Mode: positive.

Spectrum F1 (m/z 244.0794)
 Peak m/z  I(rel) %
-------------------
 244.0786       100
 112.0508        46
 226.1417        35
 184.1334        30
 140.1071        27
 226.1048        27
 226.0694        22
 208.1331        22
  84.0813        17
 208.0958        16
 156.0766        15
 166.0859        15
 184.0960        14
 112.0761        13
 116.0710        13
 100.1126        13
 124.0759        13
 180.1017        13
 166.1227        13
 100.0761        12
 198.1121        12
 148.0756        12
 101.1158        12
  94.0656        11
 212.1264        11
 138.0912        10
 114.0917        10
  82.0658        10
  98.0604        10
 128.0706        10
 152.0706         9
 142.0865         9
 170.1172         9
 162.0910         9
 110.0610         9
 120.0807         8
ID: Ion formula C8H15NNaO6+; adduct and structure open. Another ion of the same compound would help confirm this. It comes off at 37 s.

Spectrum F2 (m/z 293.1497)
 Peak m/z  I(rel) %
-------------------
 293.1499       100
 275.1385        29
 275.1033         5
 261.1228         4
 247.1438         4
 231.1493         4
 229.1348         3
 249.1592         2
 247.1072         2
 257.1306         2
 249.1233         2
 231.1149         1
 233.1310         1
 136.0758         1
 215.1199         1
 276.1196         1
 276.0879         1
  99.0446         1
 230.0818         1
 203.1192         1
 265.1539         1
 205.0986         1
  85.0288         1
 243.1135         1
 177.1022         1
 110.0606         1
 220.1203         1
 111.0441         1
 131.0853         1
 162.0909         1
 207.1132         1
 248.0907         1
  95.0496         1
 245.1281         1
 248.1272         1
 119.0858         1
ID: Ion formula C15H21N2O4+; adduct and structure open. It comes off at 40 s.

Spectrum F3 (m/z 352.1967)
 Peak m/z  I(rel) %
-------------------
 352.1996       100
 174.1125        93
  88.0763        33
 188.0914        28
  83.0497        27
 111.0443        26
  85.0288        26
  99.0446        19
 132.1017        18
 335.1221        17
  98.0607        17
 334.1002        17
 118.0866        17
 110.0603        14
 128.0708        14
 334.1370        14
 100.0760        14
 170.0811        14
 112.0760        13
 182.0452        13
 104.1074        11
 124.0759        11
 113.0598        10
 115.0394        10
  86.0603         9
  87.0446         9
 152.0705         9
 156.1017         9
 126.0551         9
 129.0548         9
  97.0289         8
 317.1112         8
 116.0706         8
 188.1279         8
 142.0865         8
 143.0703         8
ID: Low-mass fragments fit 174.1125 C8H16NO3+, 152.0705 C8H10NO2+, 143.0703 C7H11O3+, 142.0865 C7H12NO2+, 129.0548 C6H9O3+, 128.0708 C6H10NO2+, 126.0551 C6H8NO2+, 124.0759 C7H10NO+, 118.0866 C5H12NO2+, 116.0706 C5H10NO2+, 115.0394 C5H7O3+, 113.0598 C6H9O2+, 112.0760 C6H10NO+, 111.0443 C6H7O2+, 110.0603 C6H8NO+, 104.1074 C5H14NO+, 100.0760 C5H10NO+, 99.0446 C5H7O2+, 98.0607 C5H8NO+, 97.0289 C5H5O2+, 88.0763 C4H10NO+, 87.0446 C4H7O2+, 86.0603 C4H8NO+, 85.0288 C4H5O2+, 83.0497 C5H7O+. It comes off at 56 s.

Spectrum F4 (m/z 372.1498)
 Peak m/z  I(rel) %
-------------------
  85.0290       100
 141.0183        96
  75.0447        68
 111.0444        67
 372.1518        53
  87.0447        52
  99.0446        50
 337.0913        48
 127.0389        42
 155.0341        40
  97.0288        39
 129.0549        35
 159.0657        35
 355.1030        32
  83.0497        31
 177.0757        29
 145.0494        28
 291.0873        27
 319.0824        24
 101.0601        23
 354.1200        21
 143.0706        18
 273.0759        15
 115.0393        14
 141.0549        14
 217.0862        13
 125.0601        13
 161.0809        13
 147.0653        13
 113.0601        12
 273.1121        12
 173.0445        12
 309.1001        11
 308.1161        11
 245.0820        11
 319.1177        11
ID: Tentatively COC1OC(C(=O)O)C(OC2OC(C)C(O)C(O)C2O)C(O)C1O or a related isomer (C13H22O11, [M+NH4]+). It comes off at 61 s.
Peak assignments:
75.0447: C3H7O2+
83.0497: C5H7O+
85.0290: C4H5O2+
87.0447: C4H7O2+
97.0288: C5H5O2+
99.0446: C5H7O2+
101.0601: C5H9O2+
111.0444: C6H7O2+
113.0601: C6H9O2+
115.0393: C5H7O3+
125.0601: C7H9O2+
127.0389: C6H7O3+
129.0549: C6H9O3+
141.0183: C6H5O4+
141.0549: C7H9O3+
143.0706: C7H11O3+
145.0494: C6H9O4+
147.0653: C6H11O4+
155.0341: C7H7O4+
159.0657: C7H11O4+
161.0809: C7H13O4+
173.0445: C7H9O5+
177.0757: C7H13O5+
372.1518: C13H26NO11+ precursor

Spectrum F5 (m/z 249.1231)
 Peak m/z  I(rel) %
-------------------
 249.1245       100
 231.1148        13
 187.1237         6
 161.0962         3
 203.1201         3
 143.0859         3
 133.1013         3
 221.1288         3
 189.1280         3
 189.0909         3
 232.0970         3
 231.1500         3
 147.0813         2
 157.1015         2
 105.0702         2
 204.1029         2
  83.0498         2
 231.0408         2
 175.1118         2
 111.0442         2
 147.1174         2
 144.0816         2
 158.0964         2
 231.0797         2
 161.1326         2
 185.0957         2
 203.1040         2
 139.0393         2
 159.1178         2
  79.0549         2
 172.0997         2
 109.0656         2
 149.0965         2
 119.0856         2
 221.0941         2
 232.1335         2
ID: Ion formula probably C13H17N2O3+. It comes off at 78 s.
Peak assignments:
79.0549: C6H7+
83.0498: C5H7O+
105.0702: C8H9+
109.0656: C7H9O+
111.0442: C6H7O2+
119.0856: C9H11+
139.0393: C7H7O3+
143.0859: C11H11+
144.0816: C10H10N+
147.0813: C10H11O+
147.1174: C11H15+
149.0965: C10H13O+
158.0964: C11H12N+
161.1326: C12H17+
172.0997: C11H12N2+•
175.1118: C12H15O+
187.1237: C12H15N2+
189.0909: C12H13O2+
204.1029: C12H14NO2+
221.1288: C12H17N2O2+
232.0970: C13H14NO3+
249.1245: C13H17N2O3+ precursor

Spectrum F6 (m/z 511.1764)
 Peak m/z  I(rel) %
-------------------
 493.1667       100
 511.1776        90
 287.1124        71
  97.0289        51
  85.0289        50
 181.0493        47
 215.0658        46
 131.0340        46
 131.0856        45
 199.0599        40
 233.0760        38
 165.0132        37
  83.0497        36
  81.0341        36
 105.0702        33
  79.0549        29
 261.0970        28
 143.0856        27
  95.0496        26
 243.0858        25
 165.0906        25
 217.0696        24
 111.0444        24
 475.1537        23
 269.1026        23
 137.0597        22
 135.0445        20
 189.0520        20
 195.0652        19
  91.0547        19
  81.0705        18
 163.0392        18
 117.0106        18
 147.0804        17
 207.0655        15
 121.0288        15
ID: Precursor loses H2O to 493.1667. Low-mass fragments fit 147.0804 C10H11O+, 143.0856 C11H11+, 131.0856 C10H11+, 131.0340 C5H7O4+, 111.0444 C6H7O2+, 105.0702 C8H9+, 97.0289 C5H5O2+, 95.0496 C6H7O+, 91.0547 C7H7+, 85.0289 C4H5O2+, 83.0497 C5H7O+, 81.0705 C6H9+, 81.0341 C5H5O+. It comes off at 101 s.

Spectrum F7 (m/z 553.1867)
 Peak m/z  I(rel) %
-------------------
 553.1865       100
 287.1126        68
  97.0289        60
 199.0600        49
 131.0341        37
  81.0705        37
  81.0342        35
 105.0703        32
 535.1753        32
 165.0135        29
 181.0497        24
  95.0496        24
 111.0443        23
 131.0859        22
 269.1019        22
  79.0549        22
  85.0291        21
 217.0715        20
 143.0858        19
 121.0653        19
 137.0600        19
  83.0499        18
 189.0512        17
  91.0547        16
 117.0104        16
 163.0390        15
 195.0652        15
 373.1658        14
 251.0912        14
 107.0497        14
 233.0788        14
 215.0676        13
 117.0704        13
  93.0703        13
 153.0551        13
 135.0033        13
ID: Ranked ion formulas (unconfirmed): C21H33N2O15+ (90% of fragment height); C33H29O8+ (95% of fragment height). The first would be C21H32N2O15 as [M+H]+. Assuming C21H33N2O15+: fragments: 287.1126 C13H19O7+, 269.1019 C13H17O6+, 251.0912 C13H15O5+, 217.0715 C9H13O6+, 215.0676 C8H11N2O5+, 199.0600 C9H11O5+, 195.0652 C10H11O4+, 189.0512 C6H9N2O5+, 181.0497 C9H9O4+, 163.0390 C9H7O3+, 153.0551 C8H9O3+, 143.0858 C11H11+, 137.0600 C8H9O2+, 135.0033 C2H3N2O5+, 131.0859 C10H11+, 131.0341 C5H7O4+, 121.0653 C8H9O+, 117.0704 C9H9+, 111.0443 C6H7O2+, 107.0497 C7H7O+, 105.0703 C8H9+, 97.0289 C5H5O2+, 95.0496 C6H7O+, 93.0703 C7H9+, 91.0547 C7H7+, 85.0291 C4H5O2+, 83.0499 C5H7O+, 81.0705 C6H9+, 81.0342 C5H5O+, 79.0549 C6H7+. It comes off at 179 s.

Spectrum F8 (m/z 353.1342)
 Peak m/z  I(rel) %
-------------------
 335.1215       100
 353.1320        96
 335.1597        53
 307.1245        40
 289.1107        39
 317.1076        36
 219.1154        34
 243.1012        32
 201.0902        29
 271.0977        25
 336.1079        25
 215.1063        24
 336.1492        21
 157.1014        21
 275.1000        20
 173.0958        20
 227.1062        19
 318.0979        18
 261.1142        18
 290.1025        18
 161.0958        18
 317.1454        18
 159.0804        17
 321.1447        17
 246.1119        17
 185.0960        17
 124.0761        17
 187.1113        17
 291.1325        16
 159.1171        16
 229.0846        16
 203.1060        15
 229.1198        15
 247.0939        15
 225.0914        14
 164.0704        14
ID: Ion formula probably C16H21N2O7+. It comes off at 184 s.

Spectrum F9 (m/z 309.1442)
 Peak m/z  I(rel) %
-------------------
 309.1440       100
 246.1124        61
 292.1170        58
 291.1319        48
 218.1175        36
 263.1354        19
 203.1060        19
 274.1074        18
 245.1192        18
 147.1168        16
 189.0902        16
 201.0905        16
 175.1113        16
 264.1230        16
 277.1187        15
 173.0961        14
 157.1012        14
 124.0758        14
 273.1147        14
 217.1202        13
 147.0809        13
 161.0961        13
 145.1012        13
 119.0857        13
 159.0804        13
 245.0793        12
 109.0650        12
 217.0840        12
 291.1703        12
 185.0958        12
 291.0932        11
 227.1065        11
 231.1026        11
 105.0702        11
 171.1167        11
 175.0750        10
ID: Ion formula C15H21N2O5+; adduct and structure open. This scan alone may not settle the call. It comes off at 230 s.
Peak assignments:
105.0702: C8H9+
109.0650: C7H9O+
119.0857: C9H11+
124.0758: C7H10NO+
147.0809: C10H11O+
147.1168: C11H15+
159.0804: C11H11O+
171.1167: C13H15+
175.0750: C11H11O2+
175.1113: C12H15O+
185.0958: C13H13O+
218.1175: C13H16NO2+
231.1026: C14H15O3+
246.1124: C14H16NO3+
264.1230: C14H18NO4+
274.1074: C15H16NO4+
277.1187: C14H17N2O4+
309.1440: C15H21N2O5+ precursor

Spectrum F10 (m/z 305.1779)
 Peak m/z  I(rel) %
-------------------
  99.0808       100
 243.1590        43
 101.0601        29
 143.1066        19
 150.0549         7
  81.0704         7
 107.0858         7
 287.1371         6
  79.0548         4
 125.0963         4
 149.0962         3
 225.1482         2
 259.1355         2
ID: Low-mass fragments fit 143.1066 C8H15O2+, 107.0858 C8H11+, 101.0601 C5H9O2+, 99.0808 C6H11O+, 81.0704 C6H9+. It comes off at 238 s.

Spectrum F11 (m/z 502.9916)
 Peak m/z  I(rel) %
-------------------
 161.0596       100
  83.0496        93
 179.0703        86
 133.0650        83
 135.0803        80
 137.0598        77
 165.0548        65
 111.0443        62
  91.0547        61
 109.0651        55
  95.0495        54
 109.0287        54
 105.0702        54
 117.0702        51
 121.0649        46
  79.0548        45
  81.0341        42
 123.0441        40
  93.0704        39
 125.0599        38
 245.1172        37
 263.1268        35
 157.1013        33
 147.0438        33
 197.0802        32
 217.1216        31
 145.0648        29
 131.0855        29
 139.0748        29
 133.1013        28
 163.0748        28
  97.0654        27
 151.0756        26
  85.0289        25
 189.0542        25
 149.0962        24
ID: Low-mass fragments fit 149.0962 C10H13O+, 145.0648 C10H9O+, 131.0855 C10H11+, 125.0599 C7H9O2+, 123.0441 C7H7O2+, 121.0649 C8H9O+, 117.0702 C9H9+, 111.0443 C6H7O2+, 109.0651 C7H9O+, 109.0287 C6H5O2+, 105.0702 C8H9+, 97.0654 C6H9O+, 95.0495 C6H7O+, 93.0704 C7H9+, 91.0547 C7H7+, 85.0289 C4H5O2+, 83.0496 C5H7O+, 81.0341 C5H5O+, 79.0548 C6H7+. It comes off at 242 s.

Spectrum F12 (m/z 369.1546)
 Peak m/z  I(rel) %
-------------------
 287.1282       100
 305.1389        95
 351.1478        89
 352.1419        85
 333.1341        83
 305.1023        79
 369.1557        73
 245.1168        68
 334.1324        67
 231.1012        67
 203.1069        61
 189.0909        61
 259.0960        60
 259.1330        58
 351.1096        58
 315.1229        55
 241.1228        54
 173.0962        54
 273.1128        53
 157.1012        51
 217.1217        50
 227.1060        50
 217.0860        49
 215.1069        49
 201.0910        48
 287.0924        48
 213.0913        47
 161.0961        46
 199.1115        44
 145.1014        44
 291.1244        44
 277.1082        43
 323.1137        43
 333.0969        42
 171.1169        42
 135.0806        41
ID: Likely formula C18H24O8 ([M+H]+, ion C18H25O8+). It comes off at 244 s.
Peak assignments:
171.1169: C13H15+
189.0909: C12H13O2+
199.1115: C14H15O+
201.0910: C13H13O2+
203.1069: C13H15O2+
215.1069: C14H15O2+
217.0860: C13H13O3+
231.1012: C14H15O3+
241.1228: C16H17O2+
259.1330: C16H19O3+
273.1128: C16H17O4+
277.1082: C15H17O5+
287.0924: C16H15O5+
287.1282: C17H19O4+
291.1244: C16H19O5+
305.1023: C16H17O6+
305.1389: C17H21O5+
315.1229: C18H19O5+
323.1137: C16H19O7+
333.1341: C18H21O6+
369.1557: C18H25O8+ precursor

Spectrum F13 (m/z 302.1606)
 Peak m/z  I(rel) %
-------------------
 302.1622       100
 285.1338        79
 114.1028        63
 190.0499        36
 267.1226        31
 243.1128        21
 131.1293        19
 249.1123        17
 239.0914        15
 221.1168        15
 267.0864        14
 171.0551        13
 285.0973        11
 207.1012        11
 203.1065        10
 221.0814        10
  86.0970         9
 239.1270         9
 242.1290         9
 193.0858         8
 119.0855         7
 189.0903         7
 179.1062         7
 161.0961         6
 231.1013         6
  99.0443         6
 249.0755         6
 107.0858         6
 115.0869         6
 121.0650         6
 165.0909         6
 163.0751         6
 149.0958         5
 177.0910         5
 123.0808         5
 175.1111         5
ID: Likely calcium adduct ion: CaC11H29NO4Na+. It comes off at 244 s.

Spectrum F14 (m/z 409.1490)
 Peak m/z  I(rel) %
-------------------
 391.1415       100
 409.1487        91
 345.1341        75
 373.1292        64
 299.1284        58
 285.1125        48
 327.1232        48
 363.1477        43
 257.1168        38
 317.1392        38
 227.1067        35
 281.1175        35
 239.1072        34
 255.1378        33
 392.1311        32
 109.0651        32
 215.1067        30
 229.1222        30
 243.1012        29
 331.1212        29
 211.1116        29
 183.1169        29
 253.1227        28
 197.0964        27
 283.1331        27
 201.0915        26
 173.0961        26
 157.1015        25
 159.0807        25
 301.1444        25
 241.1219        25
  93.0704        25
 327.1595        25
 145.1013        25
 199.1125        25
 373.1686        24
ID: Ion formula C20H25O9+; adduct and structure open. It comes off at 251 s.
Peak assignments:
93.0704: C7H9+
109.0651: C7H9O+
159.0807: C11H11O+
183.1169: C14H15+
197.0964: C14H13O+
199.1125: C14H15O+
201.0915: C13H13O2+
211.1116: C15H15O+
215.1067: C14H15O2+
227.1067: C15H15O2+
229.1222: C15H17O2+
239.1072: C16H15O2+
243.1012: C15H15O3+
253.1227: C17H17O2+
255.1378: C17H19O2+
281.1175: C18H17O3+
283.1331: C18H19O3+
285.1125: C17H17O4+
299.1284: C18H19O4+
301.1444: C18H21O4+
317.1392: C18H21O5+
327.1232: C19H19O5+
345.1341: C19H21O6+
373.1292: C20H21O7+
409.1487: C20H25O9+ precursor

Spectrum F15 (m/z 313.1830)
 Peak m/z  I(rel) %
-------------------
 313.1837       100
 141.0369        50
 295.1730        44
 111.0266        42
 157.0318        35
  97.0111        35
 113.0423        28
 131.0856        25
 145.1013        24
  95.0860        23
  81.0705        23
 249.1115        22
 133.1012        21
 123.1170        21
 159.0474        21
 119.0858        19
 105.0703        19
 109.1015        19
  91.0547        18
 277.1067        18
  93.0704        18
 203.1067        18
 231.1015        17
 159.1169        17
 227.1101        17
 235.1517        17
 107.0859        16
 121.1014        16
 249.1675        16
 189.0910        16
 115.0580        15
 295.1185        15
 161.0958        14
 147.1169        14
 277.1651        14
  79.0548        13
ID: Ion formula probably C17H29O3S+. This scan alone may not settle the call. It comes off at 258 s.
Peak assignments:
79.0548: C6H7+
81.0705: C6H9+
91.0547: C7H7+
93.0704: C7H9+
95.0860: C7H11+
97.0111: C5H5S+
105.0703: C8H9+
107.0859: C8H11+
109.1015: C8H13+
111.0266: C6H7S+
113.0423: C6H9S+
115.0580: C6H11S+
119.0858: C9H11+
123.1170: C9H15+
131.0856: C10H11+
141.0369: C7H9OS+
147.1169: C11H15+
157.0318: C7H9O2S+
159.0474: C7H11O2S+
227.1101: C12H19O2S+
235.1517: C15H23S+
249.1675: C16H25S+
295.1730: C17H27O2S+
313.1837: C17H29O3S+ precursor

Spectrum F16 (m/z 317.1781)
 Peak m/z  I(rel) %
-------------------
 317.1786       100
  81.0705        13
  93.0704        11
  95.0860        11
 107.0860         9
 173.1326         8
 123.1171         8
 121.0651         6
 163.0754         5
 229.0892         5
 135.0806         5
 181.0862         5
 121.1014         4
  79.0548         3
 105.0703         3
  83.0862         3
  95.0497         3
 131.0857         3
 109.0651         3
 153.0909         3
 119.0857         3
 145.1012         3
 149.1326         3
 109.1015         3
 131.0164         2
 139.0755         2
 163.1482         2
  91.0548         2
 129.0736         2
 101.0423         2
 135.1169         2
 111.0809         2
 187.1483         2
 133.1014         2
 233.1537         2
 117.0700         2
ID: Ranked ion formulas (unconfirmed): C16H29O4S+ (96% of fragment height). The first would be C16H28O4S as [M+H]+. Assuming C16H29O4S+: fragment formulas: 233.1537 C15H21O2+, 229.0892 C11H17O3S+, 187.1483 C14H19+, 181.0862 C10H13O3+, 173.1326 C13H17+, 163.1482 C12H19+, 163.0754 C10H11O2+, 153.0909 C9H13O2+, 149.1326 C11H17+, 139.0755 C8H11O2+, 135.1169 C10H15+, 131.0857 C10H11+, 131.0164 C5H7O2S+, 129.0736 C7H13S+, 123.1171 C9H15+, 121.0651 C8H9O+, 119.0857 C9H11+, 117.0700 C9H9+, 111.0809 C7H11O+, 109.1015 C8H13+, 109.0651 C7H9O+, 107.0860 C8H11+, 105.0703 C8H9+, 101.0423 C5H9S+, 95.0860 C7H11+, 95.0497 C6H7O+, 93.0704 C7H9+, 91.0548 C7H7+, 83.0862 C6H11+, 81.0705 C6H9+, 79.0548 C6H7+. It comes off at 269 s.

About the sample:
Source given for the study: environmental samples
MS platform: Q Exactive
Preparation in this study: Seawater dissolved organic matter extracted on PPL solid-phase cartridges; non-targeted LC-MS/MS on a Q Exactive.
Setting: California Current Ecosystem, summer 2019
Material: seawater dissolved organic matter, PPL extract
Extract: PPL solid-phase extraction
Study: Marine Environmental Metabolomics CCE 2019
